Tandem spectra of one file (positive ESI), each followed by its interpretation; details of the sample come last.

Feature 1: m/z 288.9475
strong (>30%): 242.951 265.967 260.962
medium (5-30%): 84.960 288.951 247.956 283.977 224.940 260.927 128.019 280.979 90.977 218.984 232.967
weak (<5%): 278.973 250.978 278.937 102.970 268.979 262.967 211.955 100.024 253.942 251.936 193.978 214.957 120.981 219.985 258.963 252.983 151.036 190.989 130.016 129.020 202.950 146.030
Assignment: Likely inorganic or metal-containing ion. Estimated probability 0.65. Retention 0.6 min.

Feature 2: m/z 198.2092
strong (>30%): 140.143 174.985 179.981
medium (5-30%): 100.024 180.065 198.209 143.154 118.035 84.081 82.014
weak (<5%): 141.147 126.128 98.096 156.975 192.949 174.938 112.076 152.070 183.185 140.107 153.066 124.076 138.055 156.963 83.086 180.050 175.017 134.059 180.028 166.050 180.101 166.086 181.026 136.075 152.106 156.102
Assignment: By mass alone: 143.154 C8H19N2+, 140.143 C9H18N+. No confident formula. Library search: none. Retention 0.9 min.

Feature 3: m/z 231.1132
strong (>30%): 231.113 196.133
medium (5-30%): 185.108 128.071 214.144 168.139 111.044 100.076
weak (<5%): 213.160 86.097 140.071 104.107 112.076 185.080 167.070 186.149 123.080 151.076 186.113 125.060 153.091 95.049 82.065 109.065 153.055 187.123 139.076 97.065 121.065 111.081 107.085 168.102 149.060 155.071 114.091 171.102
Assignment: The ion is C13H15N2O2+. A better scan would help confirm this. Retention 2.6 min.

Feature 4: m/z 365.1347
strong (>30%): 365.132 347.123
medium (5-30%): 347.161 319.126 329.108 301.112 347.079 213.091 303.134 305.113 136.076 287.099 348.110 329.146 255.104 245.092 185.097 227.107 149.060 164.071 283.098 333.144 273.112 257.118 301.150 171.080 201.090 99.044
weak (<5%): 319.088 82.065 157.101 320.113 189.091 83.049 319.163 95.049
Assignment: Precursor loses C2H4O2 to 305.113. By mass alone: 157.101 C12H13+, 136.076 C8H10NO+, 99.044 C5H7O2+, 95.049 C6H7O+, 83.049 C5H7O+, 82.065 C5H8N+. No confident formula. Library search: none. Retention 2.7 min.

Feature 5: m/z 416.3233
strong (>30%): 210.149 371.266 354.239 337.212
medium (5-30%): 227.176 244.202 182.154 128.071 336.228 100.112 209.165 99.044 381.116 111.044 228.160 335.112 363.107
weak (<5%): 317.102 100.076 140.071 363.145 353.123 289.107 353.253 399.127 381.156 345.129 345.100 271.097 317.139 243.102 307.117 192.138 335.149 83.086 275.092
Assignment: Precursor loses C2H7N to 371.266. By mass alone: 128.071 C6H10NO2+, 111.044 C6H7O2+, 100.112 C6H14N+, 99.044 C5H7O2+. No confident formula. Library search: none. Retention 3.4 min.

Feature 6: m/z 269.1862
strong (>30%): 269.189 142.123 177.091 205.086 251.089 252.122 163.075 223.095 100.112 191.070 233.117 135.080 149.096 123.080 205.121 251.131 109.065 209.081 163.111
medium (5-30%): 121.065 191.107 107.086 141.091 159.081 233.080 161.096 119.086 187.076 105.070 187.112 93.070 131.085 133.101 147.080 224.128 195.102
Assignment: Precursor loses C2H7N to 224.128. By mass alone: 161.096 C11H13O+, 149.096 C10H13O+, 142.123 C8H16NO+, 141.091 C8H13O2+, 133.101 C10H13+, 131.085 C10H11+, 121.065 C8H9O+, 119.086 C9H11+, 109.065 C7H9O+, 107.086 C8H11+, 105.070 C8H9+, 100.112 C6H14N+, 93.070 C7H9+. No confident formula. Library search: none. Retention 3.9 min.

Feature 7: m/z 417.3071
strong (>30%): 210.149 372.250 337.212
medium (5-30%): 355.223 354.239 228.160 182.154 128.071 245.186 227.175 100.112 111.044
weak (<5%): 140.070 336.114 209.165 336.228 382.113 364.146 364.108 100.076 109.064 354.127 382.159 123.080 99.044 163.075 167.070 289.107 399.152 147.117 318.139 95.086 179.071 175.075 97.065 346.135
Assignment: Precursor loses C2H7N to 372.250. By mass alone: 128.071 C6H10NO2+, 111.044 C6H7O2+, 100.112 C6H14N+. Formula candidates: C20H41N4O5+, score 0.19. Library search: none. Retention 4.0 min.

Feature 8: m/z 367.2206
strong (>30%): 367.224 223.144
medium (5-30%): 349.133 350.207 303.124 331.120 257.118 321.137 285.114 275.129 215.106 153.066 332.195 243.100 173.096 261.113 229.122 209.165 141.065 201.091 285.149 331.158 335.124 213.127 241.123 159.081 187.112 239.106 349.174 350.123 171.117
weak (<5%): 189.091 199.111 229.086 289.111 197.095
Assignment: By mass alone: 171.117 C13H15+, 153.066 C7H9N2O2+. No confident formula. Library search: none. Retention 4.1 min.

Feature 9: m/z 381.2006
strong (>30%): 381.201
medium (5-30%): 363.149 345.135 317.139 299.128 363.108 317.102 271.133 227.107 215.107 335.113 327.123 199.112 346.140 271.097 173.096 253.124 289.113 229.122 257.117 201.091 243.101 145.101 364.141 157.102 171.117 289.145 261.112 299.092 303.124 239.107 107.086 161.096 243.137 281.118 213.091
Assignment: The ion is C17H30N2NaO6+. This ion alone may not settle the call. Retention 4.1 min.

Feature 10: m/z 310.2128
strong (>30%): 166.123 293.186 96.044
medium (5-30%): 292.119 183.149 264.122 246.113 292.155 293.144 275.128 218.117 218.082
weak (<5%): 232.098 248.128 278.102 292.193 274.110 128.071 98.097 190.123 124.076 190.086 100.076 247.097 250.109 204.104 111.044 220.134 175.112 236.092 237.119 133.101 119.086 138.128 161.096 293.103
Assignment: Precursor loses NH3 to 293.186. Formula candidates: C16H28N3O3+, score 0.93. If right, neutral C16H27N3O3, [M+H]+. If C16H28N3O3+: peaks explained: 293.186 C16H25N2O3+, 218.117 C13H16NO2+, 183.149 C10H19N2O+, 166.123 C10H16NO+, 96.044 C5H6NO+. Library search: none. Retention 4.3 min.

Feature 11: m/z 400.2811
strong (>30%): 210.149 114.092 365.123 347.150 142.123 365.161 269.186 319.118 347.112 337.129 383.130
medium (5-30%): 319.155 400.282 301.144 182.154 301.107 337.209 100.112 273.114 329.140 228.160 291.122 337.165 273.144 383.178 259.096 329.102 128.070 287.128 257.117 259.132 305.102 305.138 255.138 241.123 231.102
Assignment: By mass alone: 142.123 C8H16NO+, 128.070 C6H10NO2+, 114.092 C6H12NO+, 100.112 C6H14N+. No confident formula. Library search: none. Retention 4.6 min.

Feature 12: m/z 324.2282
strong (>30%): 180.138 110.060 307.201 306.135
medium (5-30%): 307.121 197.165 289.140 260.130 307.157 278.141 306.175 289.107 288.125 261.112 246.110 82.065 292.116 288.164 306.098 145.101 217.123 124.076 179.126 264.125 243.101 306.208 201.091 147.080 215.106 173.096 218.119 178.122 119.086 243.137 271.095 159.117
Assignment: The ion is C17H30N3O3+. A better scan would help confirm this. Estimated probability 0.95. Retention 4.8 min.
Assigned peaks: 307.201 C17H27N2O3+ loss of NH3 | 217.123 C14H17O2+ | 197.165 C11H21N2O+ | 180.138 C11H18NO+ | 178.122 C11H16NO+ | 173.096 C12H13O+ | 159.117 C12H15+ | 147.080 C10H11O+ | 145.101 C11H13+ | 124.076 C7H10NO+ | 119.086 C9H11+ | 110.060 C6H8NO+ | 82.065 C5H8N+

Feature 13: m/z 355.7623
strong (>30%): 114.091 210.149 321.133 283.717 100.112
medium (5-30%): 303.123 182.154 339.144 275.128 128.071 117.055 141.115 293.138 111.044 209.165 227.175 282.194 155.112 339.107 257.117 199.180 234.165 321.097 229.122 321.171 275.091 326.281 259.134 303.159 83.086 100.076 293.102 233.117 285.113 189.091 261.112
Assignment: By mass alone: 128.071 C6H10NO2+, 117.055 C5H9O3+, 114.091 C6H12NO+, 111.044 C6H7O2+, 100.112 C6H14N+, 100.076 C5H10NO+, 83.086 C6H11+. No confident formula. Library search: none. Retention 4.8 min.

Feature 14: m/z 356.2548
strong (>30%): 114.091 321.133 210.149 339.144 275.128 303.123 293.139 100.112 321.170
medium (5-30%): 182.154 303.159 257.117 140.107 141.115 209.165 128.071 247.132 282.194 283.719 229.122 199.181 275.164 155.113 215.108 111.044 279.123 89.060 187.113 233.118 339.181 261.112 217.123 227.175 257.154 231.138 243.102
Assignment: By mass alone: 140.107 C8H14NO+, 128.071 C6H10NO2+, 114.091 C6H12NO+, 111.044 C6H7O2+, 100.112 C6H14N+, 89.060 C4H9O2+. No confident formula. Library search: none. Retention 5.2 min.

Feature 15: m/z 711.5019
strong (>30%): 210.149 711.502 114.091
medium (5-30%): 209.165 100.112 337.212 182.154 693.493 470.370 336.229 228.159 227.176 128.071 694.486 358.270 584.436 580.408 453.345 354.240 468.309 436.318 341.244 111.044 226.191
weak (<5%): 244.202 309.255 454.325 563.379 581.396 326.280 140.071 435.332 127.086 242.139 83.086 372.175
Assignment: Likely formula C36H66N6O8 ([M+H]+, ion C36H67N6O8+). Estimated probability 0.72. Retention 5.2 min.
Assigned peaks: 711.502 C36H67N6O8+ (precursor) | 693.493 C36H65N6O7+ loss of H2O | 580.408 C30H54N5O6+ | 563.379 C30H51N4O6+ | 470.370 C24H48N5O4+ | 453.345 C24H45N4O4+ | 436.318 C24H42N3O4+ | 358.270 C18H36N3O4+ | 354.240 C18H32N3O4+ | 341.244 C18H33N2O4+ | 337.212 C18H29N2O4+ | 336.229 C18H30N3O3+ | 309.255 C18H33N2O2+ | 244.202 C12H26N3O2+ | 227.176 C12H23N2O2+ | 226.191 C12H24N3O+ | 210.149 C12H20NO2+ | 209.165 C12H21N2O+ | 182.154 C11H20NO+ | 128.071 C6H10NO2+ | 114.091 C6H12NO+ | 111.044 C6H7O2+ | 100.112 C6H14N+

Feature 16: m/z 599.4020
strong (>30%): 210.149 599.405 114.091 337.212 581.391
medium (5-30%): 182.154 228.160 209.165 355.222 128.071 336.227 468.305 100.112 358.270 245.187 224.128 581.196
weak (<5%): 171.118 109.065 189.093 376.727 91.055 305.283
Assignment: Tentatively O=C(O)CCCCCNC(=O)CCCCCNC(=O)CCCCCNC(=O)CCCCCNC(=O)CCCCC(=O)O or a related isomer (C30H54N4O8, [M+H]+). Likely class: Fatty Acyls. Estimated probability 0.52. Retention 5.3 min.
Candidates for C30H54N4O8 [M+H]+, with the chance of each: 0.12 O=C(O)CCCCCNC(=O)CCCCCNC(=O)CCCCCNC(=O)CCCCCNC(=O)CCCCC(=O)O | 0.88 not listed
Assigned peaks: 599.405 C30H55N4O8+ (precursor) | 581.391 C30H53N4O7+ loss of H2O | 358.270 C18H36N3O4+ | 355.222 C18H31N2O5+ | 337.212 C18H29N2O4+ | 245.187 C12H25N2O3+ | 228.160 C12H22NO3+ | 224.128 C12H18NO3+ | 210.149 C12H20NO2+ | 209.165 C12H21N2O+ | 182.154 C11H20NO+ | 171.118 C13H15+ | 128.071 C6H10NO2+ | 114.091 C6H12NO+ | 109.065 C7H9O+ | 100.112 C6H14N+ | 91.055 C7H7+

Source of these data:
Source given for the study: environmental samples
MS platform: Q Exactive
Setting: dark incubation experiment
Material: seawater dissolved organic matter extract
Extract: PPL solid-phase extraction, methanol eluate
Title: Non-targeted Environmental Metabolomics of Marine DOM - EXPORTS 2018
